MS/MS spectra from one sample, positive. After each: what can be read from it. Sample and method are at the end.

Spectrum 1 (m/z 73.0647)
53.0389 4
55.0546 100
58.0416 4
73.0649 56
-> Likely formula C4H8O ([M+H]+, ion C4H9O+). Likely class: Organooxygen compounds. Confidence 0.95. Retention time: 15.3 min.
Peak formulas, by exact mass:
m/z 73.0649 C4H9O+ precursor
m/z 55.0546 C4H7+ (H2O lost)
Chance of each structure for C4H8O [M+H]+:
Butanone, CCC(C)=O 47%
2-methylpropanal, CC(C)C=O 11%
other 42%

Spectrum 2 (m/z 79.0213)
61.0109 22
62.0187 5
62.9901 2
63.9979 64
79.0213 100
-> [M+H]+ of C2H6OS: Dimethyl sulfoxide, C[S+](C)[O-]. Confidence 0.90. Retention time: 15.4 min.
Peak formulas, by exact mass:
m/z 79.0213 C2H7OS+ precursor
m/z 61.0109 C2H5S+ (H2O lost)
Chance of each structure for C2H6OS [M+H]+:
Dimethyl sulfoxide, C[S+](C)[O-] 90%
other 10%

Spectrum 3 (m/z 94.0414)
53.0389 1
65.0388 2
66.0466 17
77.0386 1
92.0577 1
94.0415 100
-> Mass differences fit CO to 66.0466. Low-mass fragments fit 65.0388 C5H5+, 53.0389 C4H5+. Retention time: 15.4 min.

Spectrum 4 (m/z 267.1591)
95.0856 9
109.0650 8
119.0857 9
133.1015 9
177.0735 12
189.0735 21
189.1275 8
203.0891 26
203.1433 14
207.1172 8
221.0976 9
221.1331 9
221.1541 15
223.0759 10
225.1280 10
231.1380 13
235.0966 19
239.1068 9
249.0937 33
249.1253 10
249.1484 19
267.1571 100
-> Mass differences fit H2O to 249.1484, 2 H2O to 231.1380, CH2O2 to 221.1541, CH2O2 + H2O to 203.1433. Low-mass fragments fit 133.1015 C10H13+, 119.0857 C9H11+, 109.0650 C7H9O+, 95.0856 C7H11+. Retention time: 15.4 min.

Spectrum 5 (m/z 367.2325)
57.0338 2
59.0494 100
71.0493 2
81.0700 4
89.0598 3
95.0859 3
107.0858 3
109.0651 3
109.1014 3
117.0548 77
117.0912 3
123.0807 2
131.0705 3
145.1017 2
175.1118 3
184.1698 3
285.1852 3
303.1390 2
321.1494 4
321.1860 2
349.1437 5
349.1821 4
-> Tentative composition C17H35O8+. Confidence 0.51. Retention time: 15.4 min.
Peak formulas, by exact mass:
m/z 117.0548 C5H9O3+
m/z 81.0700 C6H9+
m/z 59.0494 C3H7O+

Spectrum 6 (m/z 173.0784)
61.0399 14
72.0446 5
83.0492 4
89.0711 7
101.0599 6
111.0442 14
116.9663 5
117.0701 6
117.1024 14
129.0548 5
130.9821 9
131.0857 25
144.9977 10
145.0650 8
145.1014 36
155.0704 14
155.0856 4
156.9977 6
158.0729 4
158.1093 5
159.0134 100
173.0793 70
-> Tentative composition C6H14NaO4+. This ion alone may not settle the call. Retention time: 15.4 min.

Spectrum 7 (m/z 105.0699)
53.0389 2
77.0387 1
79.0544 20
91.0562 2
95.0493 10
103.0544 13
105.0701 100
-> Composition C8H9+; not identified further. Retention time: 15.5 min.

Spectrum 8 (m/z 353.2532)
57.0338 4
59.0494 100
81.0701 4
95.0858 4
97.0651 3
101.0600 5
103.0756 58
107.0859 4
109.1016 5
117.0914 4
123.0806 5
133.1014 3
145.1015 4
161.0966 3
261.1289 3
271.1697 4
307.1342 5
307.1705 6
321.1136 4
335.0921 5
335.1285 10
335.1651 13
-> [M+H]+ of C17H36O7; a weak lead is CC(O)COC(C)COC(C)COC(C)COC(C)COC(C)O or something close to it. Likely class: Organooxygen compounds. Confidence 0.51. Retention time: 15.5 min.
Peak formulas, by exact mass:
m/z 123.0806 C8H11O+
m/z 109.1016 C8H13+
m/z 107.0859 C8H11+
m/z 103.0756 C5H11O2+
m/z 101.0600 C5H9O2+
m/z 95.0858 C7H11+
m/z 81.0701 C6H9+
m/z 59.0494 C3H7O+
m/z 57.0338 C3H5O+
Chance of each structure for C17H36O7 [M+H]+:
CC(O)COC(C)COC(C)COC(C)COC(C)COC(C)O 8%
CC(O)COC(C)COC(C)COC(C)COC(C)COCCO (in silico) 8%
CC(CO)OCC(C)OCC(C)OCC(C)OCC(C)OCCO (in silico) 5%
other 79%

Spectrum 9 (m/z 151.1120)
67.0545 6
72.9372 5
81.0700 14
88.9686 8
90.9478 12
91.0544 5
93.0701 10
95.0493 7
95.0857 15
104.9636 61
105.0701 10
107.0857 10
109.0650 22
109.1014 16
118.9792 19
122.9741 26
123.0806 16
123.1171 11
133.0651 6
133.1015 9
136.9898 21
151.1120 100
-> Tentative composition C10H15O+. Retention time: 15.5 min.

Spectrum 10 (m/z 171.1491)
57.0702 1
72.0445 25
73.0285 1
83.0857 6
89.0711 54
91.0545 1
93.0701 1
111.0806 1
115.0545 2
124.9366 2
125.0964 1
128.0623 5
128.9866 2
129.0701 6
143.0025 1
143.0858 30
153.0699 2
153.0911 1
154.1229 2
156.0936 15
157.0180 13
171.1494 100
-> [M+H]+ of C9H18N2O; a weak lead is 3-Cyclohexyl-1,1-dimethylurea, CN(C)C(=O)NC1CCCCC1 or something close to it. Confidence 0.50. Retention time: 15.5 min.
Peak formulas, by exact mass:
m/z 171.1494 C9H19N2O+ precursor
m/z 89.0711 C3H9N2O+ (C6H10 lost)
m/z 83.0857 C6H11+ (C3H8N2O lost)
m/z 72.0445 C3H6NO+ (C6H13N lost)
Chance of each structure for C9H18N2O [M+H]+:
3-Cyclohexyl-1,1-dimethylurea, CN(C)C(=O)NC1CCCCC1 31%
other 69%

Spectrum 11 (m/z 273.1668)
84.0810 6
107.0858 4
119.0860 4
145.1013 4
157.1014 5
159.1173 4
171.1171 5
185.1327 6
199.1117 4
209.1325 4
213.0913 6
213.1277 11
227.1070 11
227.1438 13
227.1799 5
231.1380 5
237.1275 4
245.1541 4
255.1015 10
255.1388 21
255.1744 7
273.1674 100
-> Low-mass fragments fit 171.1171 C13H15+, 159.1173 C12H15+, 157.1014 C12H13+, 145.1013 C11H13+, 119.0860 C9H11+, 107.0858 C8H11+, 84.0810 C5H10N+. Commonly read as 84.0810 (lysine or pipecolate immonium), though other structures fit. Retention time: 15.5 min.

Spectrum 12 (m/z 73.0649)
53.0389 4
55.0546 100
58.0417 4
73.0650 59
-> Likely formula C4H8O ([M+H]+, ion C4H9O+). Likely class: Organooxygen compounds. Confidence 0.95. Retention time: 15.5 min.
Peak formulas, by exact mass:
m/z 73.0650 C4H9O+ precursor
m/z 55.0546 C4H7+ (H2O lost)
Chance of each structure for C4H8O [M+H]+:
Butanone, CCC(C)=O 29%
2-methylpropanal, CC(C)C=O 11%
other 60%

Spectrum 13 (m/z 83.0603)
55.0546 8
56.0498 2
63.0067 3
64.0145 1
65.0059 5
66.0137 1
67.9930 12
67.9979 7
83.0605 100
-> Likely formula C4H6N2 ([M+H]+, ion C4H7N2+). Retention time: 15.5 min.

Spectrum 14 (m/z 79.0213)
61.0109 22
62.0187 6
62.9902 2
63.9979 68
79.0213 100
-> [M+H]+ of C2H6OS: Dimethyl sulfoxide, C[S+](C)[O-]. Confidence 0.90. Retention time: 15.5 min.
Peak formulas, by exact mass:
m/z 79.0213 C2H7OS+ precursor
m/z 61.0109 C2H5S+ (H2O lost)
Chance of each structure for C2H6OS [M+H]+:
Dimethyl sulfoxide, C[S+](C)[O-] 90%
other 10%

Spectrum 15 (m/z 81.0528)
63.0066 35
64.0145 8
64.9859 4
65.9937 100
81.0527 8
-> Tentative composition C5H6N+. The selected precursor is its M+1 isotope peak. Retention time: 15.5 min.

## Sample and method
Acquired on: Q Exactive HF
Method: LC-HRMS Q Exactive HF, positive mode
Material: river surface water
Extract: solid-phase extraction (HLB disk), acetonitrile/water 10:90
Setting: river, Luxembourg monitoring
Data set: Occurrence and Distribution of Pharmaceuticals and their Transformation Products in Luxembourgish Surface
